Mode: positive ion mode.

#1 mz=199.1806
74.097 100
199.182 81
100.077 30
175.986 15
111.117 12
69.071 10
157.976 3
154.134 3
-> Low-mass fragments fit 111.117 C8H15+, 100.077 C5H10NO+, 74.097 C4H12N+, 69.071 C5H9+. No confident formula. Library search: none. It comes off at 11.9 min.

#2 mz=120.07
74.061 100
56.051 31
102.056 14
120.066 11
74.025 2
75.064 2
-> No confident formula. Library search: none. It comes off at 11.9 min.

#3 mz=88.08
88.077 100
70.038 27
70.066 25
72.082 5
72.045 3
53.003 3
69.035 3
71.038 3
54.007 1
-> No confident formula. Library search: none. It comes off at 11.9 min.

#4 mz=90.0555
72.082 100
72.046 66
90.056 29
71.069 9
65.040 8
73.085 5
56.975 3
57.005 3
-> Low-mass fragments fit 72.046 C3H6NO+. No confident formula. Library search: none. It comes off at 11.9 min.

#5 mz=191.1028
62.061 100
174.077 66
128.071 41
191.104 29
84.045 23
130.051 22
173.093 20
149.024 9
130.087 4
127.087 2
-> Low-mass fragments fit 173.093 C7H13N2O3+, 130.051 C5H8NO3+, 128.071 C6H10NO2+, 84.045 C4H6NO+. No confident formula. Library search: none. It comes off at 11.9 min.

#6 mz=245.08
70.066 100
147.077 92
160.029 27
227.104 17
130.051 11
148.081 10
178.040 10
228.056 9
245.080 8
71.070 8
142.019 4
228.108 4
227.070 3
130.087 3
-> Low-mass fragments fit 70.066 C4H8N+. No confident formula. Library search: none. It comes off at 12.0 min.

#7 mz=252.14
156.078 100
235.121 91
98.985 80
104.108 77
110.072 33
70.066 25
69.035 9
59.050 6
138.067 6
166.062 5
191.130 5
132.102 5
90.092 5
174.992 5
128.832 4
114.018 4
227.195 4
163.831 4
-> Low-mass fragments fit 104.108 C5H14NO+, 70.066 C4H8N+, 69.035 C4H5O+, 59.050 C3H7O+. No confident formula. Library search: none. It comes off at 12.0 min.

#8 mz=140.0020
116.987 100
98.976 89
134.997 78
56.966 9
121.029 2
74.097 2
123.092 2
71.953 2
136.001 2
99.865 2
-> Likely inorganic or metal-containing ion. It comes off at 12.0 min.

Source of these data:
Mass spectrometer: Q Exactive
Study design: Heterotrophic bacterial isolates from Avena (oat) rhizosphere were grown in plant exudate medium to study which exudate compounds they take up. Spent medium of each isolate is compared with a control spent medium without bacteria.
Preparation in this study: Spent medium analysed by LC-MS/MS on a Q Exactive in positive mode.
Sample: material: spent medium; treatment: no bacteria (control); run type: medium control; method: Q Exactive, positive mode, LC-MS/MS
Data set: Avena isolates exudates uptake
